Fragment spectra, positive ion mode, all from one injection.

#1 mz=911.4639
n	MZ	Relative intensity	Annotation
1	195.074	3
2	290.112	1
3	292.127	10	C12H19N3NaO4+
4	354.178	1
5	393.191	1
6	395.205	1
7	403.196	1
8	405.211	5
9	439.194	3
10	501.247	10
11	529.243	1
12	536.248	5
13	547.257	1
14	598.303	1
15	639.333	1
16	644.310	1
17	649.332	3
18	655.323	5
19	683.322	1
20	699.314	1
21	701.329	9
22	754.394	1
23	797.392	1
24	798.380	25
25	911.464	100	precursor
-> Tentatively CCC(C)C(NC(=O)C1CCCN1C(=O)CNC(=O)C1CCCN1C(=O)C(Cc1ccccc1)NC(=O)C1CCCN1C(=O)C(Cc1ccc(O)cc1)NC(=O)C(N)C(C)C)C(=O)O or a related isomer (C46H64N8O10, [M+Na]+). Class: Carboxylic acids and derivatives. Estimated probability 0.57. It comes off at 3.3 min.
Candidates for C46H64N8O10 [M+Na]+, with the chance of each: CCC(C)C(NC(=O)C1CCCN1C(=O)CNC(=O)C1CCCN1C(=O)C(Cc1ccccc1)NC(=O)C1CCCN1C(=O)C(Cc1ccc(O)cc1)NC(=O)C(N)C(C)C)C(=O)O: 0.57; none of these: 0.43

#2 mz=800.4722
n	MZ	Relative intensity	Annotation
1	86.097	16	C5H12N+
2	110.071	91	C5H8N3+
3	116.071	12	C5H10NO2+
4	127.086	5	C6H11N2O+
5	155.081	6	C7H11N2O2+
6	183.149	37	C10H19N2O+
7	211.145	31	C11H19N2O2+
8	229.155	11	C11H21N2O3+
9	245.130	4	C14H17N2O2+
10	251.151	5	C12H19N4O2+
11	318.194	5	C16H24N5O2+
12	326.207	9	C16H28N3O4+
13	334.187	26
14	362.183	100
15	414.868	4
16	447.272	16
17	475.268	44
18	475.330	6
19	572.329	4
20	633.096	4
21	634.768	4
22	657.410	6
23	685.407	18
24	789.864	5
25	800.469	21	precursor
-> C39H62N9O9+; most likely C39H61N9O9 as [M+H]+. No structure assigned. Estimated probability 0.89. It comes off at 3.4 min.

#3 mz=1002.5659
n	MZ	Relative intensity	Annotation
1	86.097	15	C5H12N+
2	120.081	10	C8H10N+
3	127.087	10	C6H11N2O+
4	136.076	24	C8H10NO+
5	155.081	27	C7H11N2O2+
6	183.149	6	C10H19N2O+
7	185.164	14	C10H21N2O+
8	211.144	4
9	213.159	13
10	217.134	27	C13H17N2O+
11	229.155	100	C11H21N2O3+
12	233.129	5	C13H17N2O2+
13	245.128	19	C14H17N2O2+
14	252.133	7
15	261.124	7	C14H17N2O3+
16	268.166	3
17	270.145	5	C12H20N3O4+
18	286.176	30
19	297.208	3
20	315.207	4	C19H27N2O2+
21	337.224	6
22	365.215	4
23	383.229	66
24	388.189	3
25	408.196	3
26	535.478	3
27	627.354	21
28	790.413	7
-> Ion formula probably C52H76N9O11+. Estimated probability 0.56. It comes off at 3.4 min.

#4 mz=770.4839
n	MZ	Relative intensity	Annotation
1	86.096	2
2	98.060	7	C5H8NO+
3	116.071	1
4	120.081	17	C8H10N+
5	126.055	8	C6H8NO2+
6	167.118	2
7	169.134	3
8	171.149	9	C9H19N2O+
9	195.113	5	C10H15N2O2+
10	197.128	5	C10H17N2O2+
11	199.145	9	C10H19N2O2+
12	217.134	21	C13H17N2O+
13	245.129	16	C14H17N2O2+
14	263.140	3
15	279.171	13	C15H23N2O3+
16	280.203	1
17	296.198	2
18	298.214	1
19	342.183	5	C19H24N3O3+
20	360.193	8
21	376.224	13
22	473.276	100	C25H37N4O5+
23	572.341	5	C25H46N7O8+ loss of C15H18
24	770.489	1	precursor
-> C40H64N7O8+; most likely C40H63N7O8 as [M+H]+. No structure assigned. Estimated probability 0.75. It comes off at 3.5 min.
Candidates for C40H63N7O8 [M+H]+, with the chance of each: CC(C)CC(NC(=O)C(Cc1ccccc1)NC(=O)C1CCCN1C(=O)C1CCCN1C(=O)C(NC(=O)C(NC(=O)C(N)C(C)C)C(C)C)C(C)C)C(=O)O (in silico): 0.14; none of these: 0.86

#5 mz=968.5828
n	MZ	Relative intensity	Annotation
1	98.060	8	C5H8NO+
2	120.081	19	C8H10N+
3	126.055	8	C6H8NO2+
4	169.134	18	C9H17N2O+
5	171.113	6	C8H15N2O2+
6	171.150	4
7	197.129	24	C10H17N2O2+
8	199.108	11	C9H15N2O3+
9	199.144	4
10	217.134	19	C13H17N2O+
11	236.140	3
12	245.129	14	C14H17N2O2+
13	263.139	5	C14H19N2O3+
14	279.170	12	C15H23N2O3+
15	280.166	10	C14H22N3O3+
16	296.197	13	C15H26N3O3+
17	298.177	32
18	342.182	4	C19H24N3O3+
19	360.193	7
20	369.251	5
21	376.224	14
22	379.236	4
23	397.246	22
24	468.319	3
25	473.276	100
26	478.304	7
27	496.314	14
28	572.345	5
-> Tentatively CC(C)CC(NC(=O)C(Cc1ccccc1)NC(=O)C1CCCN1C(=O)C1CCCN1C(=O)C(NC(=O)C(NC(=O)C(NC(=O)C1CCCN1C(=O)C(N)C(C)O)C(C)C)C(C)C)C(C)C)C(=O)O or a related isomer (C49H77N9O11, [M+H]+). Class: Polypeptides. Estimated probability 0.51. It comes off at 3.5 min.
Candidates for C49H77N9O11 [M+H]+, with the chance of each: CC(C)CC(NC(=O)C(Cc1ccccc1)NC(=O)C1CCCN1C(=O)C1CCCN1C(=O)C(NC(=O)C(NC(=O)C(NC(=O)C1CCCN1C(=O)C(N)C(C)O)C(C)C)C(C)C)C(C)C)C(=O)O: 0.29; none of these: 0.71

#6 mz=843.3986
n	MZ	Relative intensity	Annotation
1	86.097	3	C5H12N+
2	89.885	1
3	245.111	3
4	359.204	2
5	373.217	2
6	527.297	4
7	603.328	10
8	745.406	3	C39H53N8O7+ loss of C2H3NaO3
9	771.418	24
10	799.424	3
11	815.406	2	C40H56N8NaO9+ loss of CO
12	843.402	100	precursor
-> Ion formula probably C41H56N8NaO10+. Estimated probability 0.61. It comes off at 3.5 min.

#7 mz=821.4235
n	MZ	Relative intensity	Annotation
1	86.097	12	C5H12N+
2	115.087	12	C5H11N2O+
3	116.071	21	C5H10NO2+
4	120.081	11	C8H10N+
5	127.086	13	C6H11N2O+
6	138.128	13	C9H16N+
7	155.082	100	C7H11N2O2+
8	167.082	45	C8H11N2O2+
9	172.112	29	C12H14N+
10	183.150	100	C10H19N2O+
11	185.092	63	C8H13N2O3+
12	195.077	43	C9H11N2O3+
13	213.087	40	C9H13N2O4+
14	217.133	19
15	230.115	17
16	240.171	26	C12H22N3O2+
17	252.134	26	C12H18N3O3+
18	257.129	11	C15H17N2O2+
19	310.141	17
20	315.134	20	C17H19N2O4+
21	337.224	46	C17H29N4O3+
22	365.220	18
23	411.204	10
24	429.214	43
25	457.207	18
26	577.298	14
27	793.425	41	C40H57N8O9+ loss of CO
28	821.419	88	precursor
-> C41H57N8O10+; most likely C41H56N8O10 as [M+H]+. No structure assigned. Class: Carboxylic acids and derivatives. Estimated probability 0.87. It comes off at 3.6 min.

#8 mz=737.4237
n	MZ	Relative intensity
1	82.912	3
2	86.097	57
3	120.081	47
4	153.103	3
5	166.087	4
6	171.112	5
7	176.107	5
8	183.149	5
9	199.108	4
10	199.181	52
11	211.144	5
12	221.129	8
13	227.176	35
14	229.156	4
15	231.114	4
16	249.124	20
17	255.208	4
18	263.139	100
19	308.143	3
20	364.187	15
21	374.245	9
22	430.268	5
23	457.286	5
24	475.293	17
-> Small ions: 120.081 C8H10N+, 86.097 C5H12N+. Possible markers: 120.081 (phenylalanine immonium), 86.097 (leucine or isoleucine immonium). It comes off at 3.6 min.

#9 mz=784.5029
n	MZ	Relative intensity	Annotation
1	86.097	10	C5H12N+
2	91.908	2
3	98.060	6	C5H8NO+
4	120.081	21	C8H10N+
5	126.056	7	C6H8NO2+
6	167.119	3
7	169.133	3
8	183.150	3
9	185.165	8	C10H21N2O+
10	195.113	6	C10H15N2O2+
11	197.129	4
12	211.144	4
13	213.160	8	C11H21N2O2+
14	217.134	21	C13H17N2O+
15	245.128	16	C14H17N2O2+
16	263.140	6	C14H19N2O3+
17	279.172	13	C15H23N2O3+
18	294.220	2
19	310.213	2
20	342.182	6	C19H24N3O3+
21	360.193	7
22	376.224	15
23	409.283	2
24	473.276	100	C25H37N4O5+
25	572.345	6	C30H46N5O6+
26	574.722	2
27	586.356	2
28	784.496	2	precursor
-> C41H66N7O8+; most likely C41H65N7O8 as [M+H]+. No structure assigned. Estimated probability 0.75. It comes off at 3.7 min.

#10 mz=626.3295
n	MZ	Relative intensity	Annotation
1	86.097	3
2	94.892	1
3	116.071	19	C5H10NO2+
4	178.062	5	C8H8N3O2+
5	183.149	57	C10H19N2O+
6	199.198	1
7	204.168	1
8	206.056	22	C9H8N3O3+
9	211.144	54	C11H19N2O2+
10	217.072	2
11	229.155	6	C11H21N2O3+
12	263.274	1
13	273.135	100
14	301.130	57
15	326.208	20
16	398.182	25	C20H24N5O4+
17	511.267	2
18	612.228	1
19	618.579	1
-> C31H44N7O7+; most likely C31H43N7O7 as [M+H]+. No structure assigned. Estimated probability 0.81. It comes off at 3.7 min.

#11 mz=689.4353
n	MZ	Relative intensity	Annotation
1	86.096	4
2	110.071	38	C5H8N3+
3	138.066	4	C6H8N3O+
4	166.062	2
5	178.134	14	C10H16N3+
6	183.149	12	C10H19N2O+
7	206.129	4
8	211.144	6	C11H19N2O2+
9	223.156	38	C11H19N4O+
10	229.155	100	C11H21N2O3+
11	234.123	2
12	251.150	42	C12H19N4O2+
13	330.193	1
14	342.239	2
15	348.203	1
16	364.235	1
17	433.292	2
18	439.292	15
19	461.287	9	C23H37N6O4+
20	552.375	2
21	689.435	20	precursor
-> Tentatively CC(C)CC(NC(=O)C1CCCN1C(=O)C(CC(C)C)NC(=O)C1CCCN1C(=O)C(CC(C)C)NC(=O)C(N)Cc1cnc[nH]1)C(=O)O or a related isomer (C34H56N8O7, [M+H]+). Estimated probability 0.51. It comes off at 3.7 min.
Candidates for C34H56N8O7 [M+H]+, with the chance of each: CC(C)CC(NC(=O)C1CCCN1C(=O)C(CC(C)C)NC(=O)C1CCCN1C(=O)C(CC(C)C)NC(=O)C(N)Cc1cnc[nH]1)C(=O)O: 0.19; CC(C)CC(N)C(=O)NC(Cc1cnc[nH]1)C(=O)NC(CC(C)C)C(=O)N1CCCC1C(=O)NC(CC(C)C)C(=O)N1CCCC1C(=O)O: 0.04; none of these: 0.77

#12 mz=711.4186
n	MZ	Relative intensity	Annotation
1	86.097	2	C5H12N+
2	87.071	1
3	132.054	2	C5H7N3Na+
4	225.812	1
5	229.155	2	C11H21N2O3+
6	245.139	3
7	273.133	2
8	291.145	2
9	297.355	1
10	348.189	5
11	388.196	5	C17H27N5NaO4+
12	437.385	1
13	455.275	13
14	461.276	3
15	501.280	11
16	597.895	1
17	598.333	30
18	606.117	1
19	610.692	1
20	617.266	1
21	711.417	100	precursor
-> C34H56N8NaO7+; most likely C34H56N8O7 as [M+Na]+. No structure assigned. Estimated probability 0.96. It comes off at 3.7 min.
Candidates for C34H56N8O7 [M+Na]+, with the chance of each: CC(C)CC(NC(=O)C1CCCN1C(=O)C(CC(C)C)NC(=O)C1CCCN1C(=O)C(CC(C)C)NC(=O)C(N)Cc1cnc[nH]1)C(=O)O: 0.27; none of these: 0.73

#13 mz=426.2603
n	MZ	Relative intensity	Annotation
1	81.115	2
2	84.081	6	C5H10N+
3	86.097	22	C5H12N+
4	169.134	5	C9H17N2O+
5	179.866	3
6	184.133	7	C10H18NO2+
7	215.139	100	C10H19N2O3+
8	301.111	3
9	309.182	13	C16H25N2O4+ loss of C5H11NO2
10	416.999	3
-> C21H36N3O6+; most likely C21H35N3O6 as [M+H]+. No structure assigned. Estimated probability 0.76. It comes off at 4.0 min.

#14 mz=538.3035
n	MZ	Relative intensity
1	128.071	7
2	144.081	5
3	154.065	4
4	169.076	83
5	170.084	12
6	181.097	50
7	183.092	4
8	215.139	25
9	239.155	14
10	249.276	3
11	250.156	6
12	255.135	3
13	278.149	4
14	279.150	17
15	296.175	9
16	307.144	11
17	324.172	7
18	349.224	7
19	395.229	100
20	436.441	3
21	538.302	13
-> Small ions: 144.081 C10H10N+, 128.071 C6H10NO2+. It comes off at 4.2 min.

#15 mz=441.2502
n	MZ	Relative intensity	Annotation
1	86.097	14	C5H12N+
2	125.035	2
3	144.081	12	C10H10N+
4	154.065	4	C11H8N+
5	156.081	1
6	169.076	25	C11H9N2+
7	170.084	10
8	171.092	1
9	175.108	4
10	181.097	4	C9H13N2O2+
11	183.091	3
12	185.092	1
13	193.097	1
14	239.154	8	C16H19N2+
15	252.171	1
16	270.181	2
17	279.148	2
18	296.175	2
19	298.176	100	C14H24N3O4+ loss of C10H9N
20	441.250	8	precursor
-> C24H33N4O4+; most likely C24H32N4O4 as [M+H]+. No structure assigned. Estimated probability 0.85. It comes off at 4.4 min.

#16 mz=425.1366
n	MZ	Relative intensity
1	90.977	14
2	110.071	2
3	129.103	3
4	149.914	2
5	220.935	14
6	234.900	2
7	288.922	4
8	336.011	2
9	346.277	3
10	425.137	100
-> Small ions: 129.103 C6H13N2O+, 110.071 C5H8N3+. Possible markers: 110.071 (histidine immonium). It comes off at 4.4 min.

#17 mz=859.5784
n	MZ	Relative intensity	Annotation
1	81.070	3
2	84.081	7	C5H10N+
3	95.086	4
4	103.039	4
5	106.844	3
6	109.101	4
7	151.084	29	C6H12N2NaO+
8	161.997	3
9	176.993	8	C3H7NaO5P+
10	185.128	11	C9H17N2O2+
11	195.003	27
12	225.122	12	C9H18N2NaO3+
13	243.132	7	C9H20N2NaO4+
14	305.088	38
15	322.743	4
16	323.098	100
17	323.135	6
18	333.675	4
19	455.546	4
20	487.952	4
21	537.488	5
22	559.468	5
23	859.580	19	precursor
-> C43H85N2NaO11P+; most likely C43H85N2O11P as [M+Na]+. No structure assigned. This ion alone may not settle the call. Estimated probability 0.77. It comes off at 5.4 min.

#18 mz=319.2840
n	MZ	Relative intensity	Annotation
1	85.101	14	C6H13+
2	89.060	100
3	97.102	6	C7H13+
4	103.035	6
5	133.087	14
6	151.097	28	C6H15O4+ loss of C12H24
7	153.829	7
8	179.922	7
9	285.886	6
10	287.815	6
11	312.848	6
-> Likely Triethylene Glycol Monododecyl Ether, CCCCCCCCCCCCOCCOCCOCCO or a close isomer (C18H38O4, [M+H]+). Class: Organooxygen compounds. Estimated probability 0.78. It comes off at 5.5 min.
Candidates for C18H38O4 [M+H]+, with the chance of each: Triethylene Glycol Monododecyl Ether, CCCCCCCCCCCCOCCOCCOCCO: 0.78; none of these: 0.22

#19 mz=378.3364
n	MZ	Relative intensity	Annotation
1	87.045	4	C4H7O2+
2	103.039	6
3	151.096	6
4	160.863	3
5	195.972	4
6	212.857	3
7	216.845	3
8	263.960	4
9	284.930	3
10	332.291	15	C20H39NNaO+ loss of C2H6O
11	337.104	3
12	378.336	100	precursor
-> C22H45NNaO2+; most likely C22H45NO2 as [M+Na]+. No structure assigned. Class: Fatty Acyls. This ion alone may not settle the call. Estimated probability 0.80. It comes off at 5.7 min.

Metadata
Source: Bacillus subtilis
Acquired on: Q Exactive
Study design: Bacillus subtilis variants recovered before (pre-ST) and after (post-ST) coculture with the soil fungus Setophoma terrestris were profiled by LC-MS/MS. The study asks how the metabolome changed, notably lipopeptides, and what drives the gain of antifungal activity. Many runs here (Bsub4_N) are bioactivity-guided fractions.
Treatment: post-ST (after coculture with Setophoma terrestris)
Strain: ALBA01
Dataset: Bacillus-Fungus interaction IV
Keywords: metabolomics, microbial ecology, chemical ecology
Accession: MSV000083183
